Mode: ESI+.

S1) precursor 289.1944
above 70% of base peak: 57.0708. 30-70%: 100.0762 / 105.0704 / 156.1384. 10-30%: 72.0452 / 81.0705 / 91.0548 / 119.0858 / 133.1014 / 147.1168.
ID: Fragments with one fitting formula: 156.1384 C9H18NO+, 147.1168 C11H15+, 133.1014 C10H13+, 119.0858 C9H11+, 105.0704 C8H9+, 100.0762 C5H10NO+, 91.0548 C7H7+, 81.0705 C6H9+. Energy setting: 27.5.

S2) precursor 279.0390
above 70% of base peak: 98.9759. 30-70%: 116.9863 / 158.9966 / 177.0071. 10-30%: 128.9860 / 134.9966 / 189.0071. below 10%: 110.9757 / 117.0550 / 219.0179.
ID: Probably not a sample metabolite as such: calcium adduct ion, CaC8H15O8+. Energy setting: 27.5.

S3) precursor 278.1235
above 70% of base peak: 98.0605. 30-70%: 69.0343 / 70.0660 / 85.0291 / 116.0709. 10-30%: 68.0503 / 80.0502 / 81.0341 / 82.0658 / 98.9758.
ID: Ion C11H20NO7+, likely [M+H]+ of C11H19NO7; structure open. Energy setting: 27.5.
Peaks: m/z 116.0709 C5H10NO2+ (C6H10O5 lost) | m/z 98.0605 C5H8NO+ (C6H12O6 lost) | m/z 85.0291 C4H5O2+ (C7H15NO5 lost) | m/z 82.0658 C5H8N+ (C6H12O7 lost) | m/z 81.0341 C5H5O+ (C6H15NO6 lost) | m/z 80.0502 C5H6N+ (C6H14O7 lost) | m/z 70.0660 C4H8N+ | m/z 69.0343 C4H5O+ | m/z 68.0503 C4H6N+

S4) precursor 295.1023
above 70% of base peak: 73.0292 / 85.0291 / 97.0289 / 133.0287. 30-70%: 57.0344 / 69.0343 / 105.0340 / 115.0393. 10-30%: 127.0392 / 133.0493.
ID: Losses from the precursor: C6H10O5 to 133.0493, C6H12O6 to 115.0393. Fragments with one fitting formula: 127.0392 C6H7O3+, 115.0393 C5H7O3+, 97.0289 C5H5O2+, 85.0291 C4H5O2+. Energy setting: 27.5.

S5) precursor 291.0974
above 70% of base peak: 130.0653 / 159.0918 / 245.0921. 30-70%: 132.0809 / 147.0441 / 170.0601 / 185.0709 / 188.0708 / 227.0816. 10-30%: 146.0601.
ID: Tentatively Malonyltryptophan, O=C(O)CC(=O)NC(Cc1c[nH]c2ccccc12)C(=O)O (C14H14N2O5, [M+H]+). Class: Carboxylic acids and derivatives. Energy setting: 27.5.
Peaks: m/z 245.0921 C13H13N2O3+ (CH2O2 lost) | m/z 227.0816 C13H11N2O2+ (CH2O2 + H2O lost) | m/z 188.0708 C11H10NO2+ (C3H5NO3 lost) | m/z 185.0709 C11H9N2O+ (C3H6O4 lost) | m/z 170.0601 C11H8NO+ (C3H7NO4 lost) | m/z 159.0918 C10H11N2+ (C4H4O5 lost) | m/z 147.0441 C9H7O2+ (C5H8N2O3 lost) | m/z 146.0601 C9H8NO+ (C5H7NO4 lost) | m/z 132.0809 C9H10N+ (C5H5NO5 lost) | m/z 130.0653 C9H8N+ (C5H7NO5 lost)
Candidates for C14H14N2O5 [M+H]+, with the chance of each: Malonyltryptophan, O=C(O)CC(=O)NC(Cc1c[nH]c2ccccc12)C(=O)O, p=0.68 | not listed, p=0.32

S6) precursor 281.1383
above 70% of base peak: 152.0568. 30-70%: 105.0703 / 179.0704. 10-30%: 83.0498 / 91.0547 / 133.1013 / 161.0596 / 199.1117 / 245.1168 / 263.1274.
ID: Ion C15H21O5+, likely [M+H]+ of C15H20O5; structure open. Energy setting: 27.5.
Peaks: m/z 199.1117 C14H15O+ (CH6O4 lost) | m/z 179.0704 C10H11O3+ (C5H10O2 lost) | m/z 161.0596 C10H9O2+ (C5H12O3 lost) | m/z 133.1013 C10H13+ (C5H8O5 lost) | m/z 105.0703 C8H9+ (C7H12O5 lost) | m/z 91.0547 C7H7+ (C8H14O5 lost) | m/z 83.0498 C5H7O+ (C10H14O4 lost)

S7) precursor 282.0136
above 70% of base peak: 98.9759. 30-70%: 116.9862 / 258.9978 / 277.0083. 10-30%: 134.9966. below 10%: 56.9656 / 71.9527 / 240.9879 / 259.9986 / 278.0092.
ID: Probably not a sample metabolite as such: calcium adduct ion, CaC6H12NO9+. Energy setting: 27.5.

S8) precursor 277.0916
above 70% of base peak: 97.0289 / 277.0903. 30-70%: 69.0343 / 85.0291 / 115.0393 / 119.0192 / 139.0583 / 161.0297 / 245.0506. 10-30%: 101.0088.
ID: Losses from the precursor: C6H10O5 to 115.0393, C6H12O6 to 97.0289. Fragments with one fitting formula: 115.0393 C5H7O3+, 97.0289 C5H5O2+, 85.0291 C4H5O2+. Energy setting: 27.5.

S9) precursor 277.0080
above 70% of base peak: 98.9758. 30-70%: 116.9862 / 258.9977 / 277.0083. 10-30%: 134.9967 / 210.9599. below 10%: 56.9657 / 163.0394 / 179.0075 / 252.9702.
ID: Probably not a sample metabolite as such: calcium adduct ion, CaC4H13O11+. Energy setting: 27.5.

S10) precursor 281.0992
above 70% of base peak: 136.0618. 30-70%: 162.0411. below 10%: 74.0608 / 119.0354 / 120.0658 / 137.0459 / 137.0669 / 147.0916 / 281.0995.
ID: Tentatively 3-hydroxy-2-(7H-purin-6-ylcarbamoylamino)butanoic acid, CC(O)C(NC(=O)Nc1ncnc2nc[nH]c12)C(=O)O (C10H12N6O4, [M+H]+). Energy setting: 27.5.
Peaks: m/z 281.0995 precursor | m/z 162.0411 C6H4N5O+ (C4H9NO3 lost) | m/z 136.0618 C5H6N5+ (C5H7NO4 lost) | m/z 120.0658 C4H10NO3+ (C6H3N5O lost) | m/z 119.0354 C5H3N4+ (C5H10N2O4 lost)
Candidates for C10H12N6O4 [M+H]+, with the chance of each: 3-hydroxy-2-(7H-purin-6-ylcarbamoylamino)butanoic acid, CC(O)C(NC(=O)Nc1ncnc2nc[nH]c12)C(=O)O, p=0.66 | not listed, p=0.34

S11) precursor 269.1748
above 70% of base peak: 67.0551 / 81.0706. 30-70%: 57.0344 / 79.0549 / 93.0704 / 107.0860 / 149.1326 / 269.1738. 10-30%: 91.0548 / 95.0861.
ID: Fragments with one fitting formula: 149.1326 C11H17+, 107.0860 C8H11+, 95.0861 C7H11+, 93.0704 C7H9+, 91.0548 C7H7+, 81.0706 C6H9+, 79.0549 C6H7+. Energy setting: 27.5.

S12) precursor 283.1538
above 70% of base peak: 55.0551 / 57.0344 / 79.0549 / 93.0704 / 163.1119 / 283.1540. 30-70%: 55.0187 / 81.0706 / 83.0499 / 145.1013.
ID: Ion C15H23O5+, likely [M+H]+ of C15H22O5; structure open. Energy setting: 27.5.
Peaks: m/z 283.1540 precursor | m/z 163.1119 C11H15O+ (C4H8O4 lost) | m/z 145.1013 C11H13+ (C4H10O5 lost) | m/z 93.0704 C7H9+ (C8H14O5 lost) | m/z 83.0499 C5H7O+ | m/z 81.0706 C6H9+ | m/z 79.0549 C6H7+ | m/z 57.0344 C3H5O+ | m/z 55.0551 C4H7+ | m/z 55.0187 C3H3O+

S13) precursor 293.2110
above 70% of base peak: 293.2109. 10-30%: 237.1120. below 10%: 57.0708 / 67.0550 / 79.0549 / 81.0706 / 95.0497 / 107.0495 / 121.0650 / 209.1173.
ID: Ion formula C18H29O3+; adduct and structure open. Energy setting: 27.5.
Peaks: m/z 293.2109 precursor | m/z 209.1173 C12H17O3+ (C6H12 lost) | m/z 121.0650 C8H9O+ (C10H20O2 lost) | m/z 107.0495 C7H7O+ (C11H22O2 lost) | m/z 95.0497 C6H7O+ (C12H22O2 lost) | m/z 81.0706 C6H9+ | m/z 79.0549 C6H7+ | m/z 67.0550 C5H7+ | m/z 57.0708 C4H9+

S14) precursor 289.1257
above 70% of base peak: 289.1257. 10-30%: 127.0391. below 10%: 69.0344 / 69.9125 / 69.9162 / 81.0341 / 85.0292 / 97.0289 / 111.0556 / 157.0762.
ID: Tentative formulas, best first: C11H22NaO7+ 0.15. Energy setting: 27.5.

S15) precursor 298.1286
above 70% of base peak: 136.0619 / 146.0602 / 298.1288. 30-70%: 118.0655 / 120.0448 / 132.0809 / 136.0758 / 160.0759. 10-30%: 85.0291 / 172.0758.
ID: Ion C14H20NO6+, likely [M+H]+ of C14H19NO6; structure open. Energy setting: 27.5.
Peaks: m/z 298.1288 precursor | m/z 172.0758 C11H10NO+ (C3H10O5 lost) | m/z 160.0759 C10H10NO+ (C4H10O5 lost) | m/z 146.0602 C9H8NO+ (C5H12O5 lost) | m/z 136.0758 C8H10NO+ (C6H10O5 lost) | m/z 132.0809 C9H10N+ (C5H10O6 lost) | m/z 120.0448 C7H6NO+ (C7H14O5 lost) | m/z 118.0655 C8H8N+ (C6H12O6 lost) | m/z 85.0291 C4H5O2+
Candidates for C14H19NO6 [M+H]+, with the chance of each: Nc1ccccc1C(=O)CC1OC(CO)C(O)C(O)C1O (in silico), p=0.13 | N-(4-acetylphenyl)-beta-d-galactopyranosylamine, CC(=O)c1ccc(NC2OC(CO)C(O)C(O)C2O)cc1, p=0.04 | not listed, p=0.83

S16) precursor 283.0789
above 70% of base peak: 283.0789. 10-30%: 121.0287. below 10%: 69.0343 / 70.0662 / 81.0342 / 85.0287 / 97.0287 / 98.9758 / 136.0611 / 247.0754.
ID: Tentative formulas, best first: C17H15O2S+ 0.66; C11H16NaO7+ 0.24. If C17H15O2S+: main product ions: 247.0754 C17H11O2+, 121.0287 C7H5O2+, 97.0287 C5H5O2+, 85.0287 C4H5O2+, 81.0342 C5H5O+, 69.0343 C4H5O+. Energy setting: 27.5.

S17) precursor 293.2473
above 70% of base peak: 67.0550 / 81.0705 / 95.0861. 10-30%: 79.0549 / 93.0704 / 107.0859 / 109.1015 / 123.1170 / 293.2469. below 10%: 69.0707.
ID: Tentatively the lipid FA 18:3 methyl ester (C19H32O2, [M+H]+). Energy setting: 27.5.
Peaks: m/z 293.2469 precursor | m/z 123.1170 C9H15+ (C10H18O2 lost) | m/z 109.1015 C8H13+ (C11H20O2 lost) | m/z 107.0859 C8H11+ (C11H22O2 lost) | m/z 95.0861 C7H11+ (C12H22O2 lost) | m/z 93.0704 C7H9+ | m/z 81.0705 C6H9+ | m/z 79.0549 C6H7+ | m/z 69.0707 C5H9+ | m/z 67.0550 C5H7+

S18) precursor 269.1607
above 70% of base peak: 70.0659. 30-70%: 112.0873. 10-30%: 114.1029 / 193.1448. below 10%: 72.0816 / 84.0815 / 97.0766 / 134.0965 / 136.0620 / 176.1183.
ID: Ion C12H21N4O3+, likely [M+H]+ of C12H20N4O3; structure open. Class: Carboxylic acids and derivatives. Energy setting: 27.5.
Peaks: m/z 193.1448 C10H17N4+ (C2H4O3 lost) | m/z 134.0965 C9H12N+ (C3H9N3O3 lost) | m/z 114.1029 C5H12N3+ (C7H9NO3 lost) | m/z 112.0873 C5H10N3+ (C7H11NO3 lost) | m/z 97.0766 C5H9N2+ (C7H12N2O3 lost) | m/z 72.0816 C4H10N+ (C8H11N3O3 lost) | m/z 70.0659 C4H8N+ (C8H13N3O3 lost)

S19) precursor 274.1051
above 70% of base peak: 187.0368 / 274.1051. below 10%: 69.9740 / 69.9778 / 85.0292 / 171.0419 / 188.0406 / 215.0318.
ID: Tentative composition C13H17NNaO4+. Energy setting: 27.5.
Peaks: m/z 274.1051 precursor | m/z 215.0318 C10H8NaO4+ (C3H9N lost) | m/z 187.0368 C9H8NaO3+ (C4H9NO lost) | m/z 171.0419 C9H8NaO2+ (C4H9NO2 lost)

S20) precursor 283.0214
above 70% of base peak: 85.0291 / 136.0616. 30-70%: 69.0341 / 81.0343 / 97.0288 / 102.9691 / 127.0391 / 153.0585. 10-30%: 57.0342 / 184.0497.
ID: Fragments with one fitting formula: 127.0391 C6H7O3+, 97.0288 C5H5O2+, 85.0291 C4H5O2+, 69.0341 C4H5O+. Energy setting: 27.5.

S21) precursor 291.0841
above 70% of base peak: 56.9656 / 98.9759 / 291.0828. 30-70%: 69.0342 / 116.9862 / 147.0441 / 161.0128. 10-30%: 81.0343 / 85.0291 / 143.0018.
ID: Fragments with one fitting formula: 85.0291 C4H5O2+, 69.0342 C4H5O+. Energy setting: 27.5.

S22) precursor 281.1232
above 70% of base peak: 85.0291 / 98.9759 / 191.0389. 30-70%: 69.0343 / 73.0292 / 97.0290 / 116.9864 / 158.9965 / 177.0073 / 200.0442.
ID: Ion C11H21O8+, likely [M+H]+ of C11H20O8; structure open. Some main peaks are unassigned, so the spectrum may be mixed. Energy setting: 27.5.

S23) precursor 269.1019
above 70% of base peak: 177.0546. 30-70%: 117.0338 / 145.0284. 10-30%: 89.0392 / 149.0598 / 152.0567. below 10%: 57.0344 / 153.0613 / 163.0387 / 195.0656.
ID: [M+H]+ of C13H16O6; a weak lead is 1-feruloyl-glycerol, COc1cc(C=CC(=O)OCC(O)CO)ccc1O or something close to it. Class: Cinnamic acids and derivatives. Energy setting: 27.5.
Peaks: m/z 195.0656 C10H11O4+ (C3H6O2 lost) | m/z 177.0546 C10H9O3+ (C3H8O3 lost) | m/z 163.0387 C9H7O3+ (C4H10O3 lost) | m/z 149.0598 C9H9O2+ (C4H8O4 lost) | m/z 145.0284 C9H5O2+ (C4H12O4 lost) | m/z 117.0338 C8H5O+ (C5H12O5 lost) | m/z 89.0392 C7H5+ (C6H12O6 lost) | m/z 57.0344 C3H5O+
Candidates for C13H16O6 [M+H]+, with the chance of each: 1-feruloyl-glycerol, COc1cc(C=CC(=O)OCC(O)CO)ccc1O, p=0.42 | not listed, p=0.58

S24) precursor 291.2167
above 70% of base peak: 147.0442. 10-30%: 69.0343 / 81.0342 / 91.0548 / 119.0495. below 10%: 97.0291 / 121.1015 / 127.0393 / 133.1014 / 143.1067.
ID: Tentative composition C15H31O5+. Energy setting: 27.5.

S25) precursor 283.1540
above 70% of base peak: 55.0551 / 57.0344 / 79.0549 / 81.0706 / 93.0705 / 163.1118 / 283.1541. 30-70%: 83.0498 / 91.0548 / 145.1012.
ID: Ion C15H23O5+, likely [M+H]+ of C15H22O5; structure open. Energy setting: 27.5.
Peaks: m/z 283.1541 precursor | m/z 163.1118 C11H15O+ (C4H8O4 lost) | m/z 145.1012 C11H13+ (C4H10O5 lost) | m/z 93.0705 C7H9+ (C8H14O5 lost) | m/z 91.0548 C7H7+ (C8H16O5 lost) | m/z 83.0498 C5H7O+ | m/z 81.0706 C6H9+ | m/z 79.0549 C6H7+ | m/z 57.0344 C3H5O+ | m/z 55.0551 C4H7+

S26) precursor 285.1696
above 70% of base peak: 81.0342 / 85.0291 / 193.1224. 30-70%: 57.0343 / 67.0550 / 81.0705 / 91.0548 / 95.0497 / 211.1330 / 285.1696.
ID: Ion C15H25O5+, likely [M+H]+ of C15H24O5; structure open. Class: Fatty Acyls. Energy setting: 27.5.
Peaks: m/z 285.1696 precursor | m/z 211.1330 C12H19O3+ (C3H6O2 lost) | m/z 193.1224 C12H17O2+ (C3H8O3 lost) | m/z 95.0497 C6H7O+ (C9H18O4 lost) | m/z 91.0548 C7H7+ (C8H18O5 lost) | m/z 85.0291 C4H5O2+ | m/z 81.0705 C6H9+ | m/z 81.0342 C5H5O+ | m/z 67.0550 C5H7+ | m/z 57.0343 C3H5O+
Candidates for C15H24O5 [M+H]+, with the chance of each: O=C(CCCCCCCc1ccco1)OCC(O)CO (in silico), p=0.11 | CCC=CCC1C(=O)CCC1CC(=O)OCC(O)CO, p=0.10 | not listed, p=0.79

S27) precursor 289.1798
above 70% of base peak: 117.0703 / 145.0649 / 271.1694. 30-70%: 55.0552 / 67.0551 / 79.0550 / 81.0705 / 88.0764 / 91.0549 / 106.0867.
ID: Losses from the precursor: H2O to 271.1694. Fragments with one fitting formula: 117.0703 C9H9+, 91.0549 C7H7+, 88.0764 C4H10NO+, 81.0705 C6H9+, 79.0550 C6H7+. Energy setting: 27.5.

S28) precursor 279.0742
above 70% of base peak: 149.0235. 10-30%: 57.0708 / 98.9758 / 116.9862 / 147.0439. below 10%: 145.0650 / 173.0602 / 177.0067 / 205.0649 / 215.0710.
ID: Tentative composition C14H12N2NaO3+. Energy setting: 27.5.
Peaks: m/z 215.0710 C13H11O3+ (CHN2Na lost) | m/z 173.0602 C11H9O2+ (C3H3N2NaO lost) | m/z 149.0235 C8H5O3+ (C6H7N2Na lost) | m/z 147.0439 C9H7O2+ (C5H5N2NaO lost) | m/z 145.0650 C10H9O+ (C4H3N2NaO2 lost)

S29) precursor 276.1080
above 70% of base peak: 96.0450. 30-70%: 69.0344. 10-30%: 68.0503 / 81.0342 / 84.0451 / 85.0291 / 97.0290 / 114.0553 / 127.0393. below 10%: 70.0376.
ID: Ion C11H18NO7+, likely [M+H]+ of C11H17NO7; structure open. Energy setting: 27.5.
Peaks: m/z 127.0393 C6H7O3+ (C5H11NO4 lost) | m/z 114.0553 C5H8NO2+ (C6H10O5 lost) | m/z 97.0290 C5H5O2+ (C6H13NO5 lost) | m/z 96.0450 C5H6NO+ (C6H12O6 lost) | m/z 85.0291 C4H5O2+ (C7H13NO5 lost) | m/z 84.0451 C4H6NO+ (C7H12O6 lost) | m/z 81.0342 C5H5O+ (C6H13NO6 lost) | m/z 69.0344 C4H5O+ | m/z 68.0503 C4H6N+

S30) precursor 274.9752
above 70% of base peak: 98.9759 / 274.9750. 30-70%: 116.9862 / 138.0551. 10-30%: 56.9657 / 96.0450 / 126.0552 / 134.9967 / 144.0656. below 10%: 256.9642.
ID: Unknown. Energy setting: 27.5.

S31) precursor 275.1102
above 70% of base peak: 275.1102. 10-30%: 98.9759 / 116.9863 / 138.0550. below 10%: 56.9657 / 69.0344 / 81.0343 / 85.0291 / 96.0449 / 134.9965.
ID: Fragments with one fitting formula: 138.0550 C7H8NO2+, 96.0449 C5H6NO+, 85.0291 C4H5O2+. Energy setting: 27.5.

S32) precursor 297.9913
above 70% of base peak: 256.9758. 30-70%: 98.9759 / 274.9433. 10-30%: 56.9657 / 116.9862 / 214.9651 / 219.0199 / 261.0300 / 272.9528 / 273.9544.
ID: Likely inorganic or metal-containing ion. Energy setting: 27.5.

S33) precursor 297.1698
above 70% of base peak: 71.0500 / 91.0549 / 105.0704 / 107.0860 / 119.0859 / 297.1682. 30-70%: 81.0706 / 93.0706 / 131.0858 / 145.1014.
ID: Fragments with one fitting formula: 145.1014 C11H13+, 131.0858 C10H11+, 119.0859 C9H11+, 107.0860 C8H11+, 105.0704 C8H9+, 93.0706 C7H9+, 91.0549 C7H7+, 81.0706 C6H9+. Energy setting: 27.5.

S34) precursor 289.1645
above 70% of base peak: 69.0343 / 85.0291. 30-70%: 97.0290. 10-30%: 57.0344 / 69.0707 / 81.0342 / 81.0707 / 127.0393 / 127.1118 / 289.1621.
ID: Tentative composition C14H25O6+. Energy setting: 27.5.
Peaks: m/z 289.1621 precursor | m/z 127.1118 C8H15O+ (C6H10O5 lost) | m/z 127.0393 C6H7O3+ (C8H18O3 lost) | m/z 97.0290 C5H5O2+ (C9H20O4 lost) | m/z 85.0291 C4H5O2+ | m/z 81.0707 C6H9+ | m/z 81.0342 C5H5O+ | m/z 69.0707 C5H9+ | m/z 69.0343 C4H5O+ | m/z 57.0344 C3H5O+
Candidates for C14H24O6 [M+H]+, with the chance of each: C=CCCCOC1OC(CO)C(O)C2OC(C)(C)OC12, p=0.14 | not listed, p=0.86

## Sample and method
Study organism: Lygodium japonicum
Acquired on: Q Exactive
Title: Reference metabolome of Lygodium japonicum, several tissues, redundant spectra removed
